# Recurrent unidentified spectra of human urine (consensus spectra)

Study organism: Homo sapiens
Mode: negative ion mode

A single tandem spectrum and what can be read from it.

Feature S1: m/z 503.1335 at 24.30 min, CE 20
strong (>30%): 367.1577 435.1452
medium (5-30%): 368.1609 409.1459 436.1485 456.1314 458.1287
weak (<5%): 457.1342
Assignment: Formula candidates: C20H27N2O11S- (score 0.13, explains 95%).
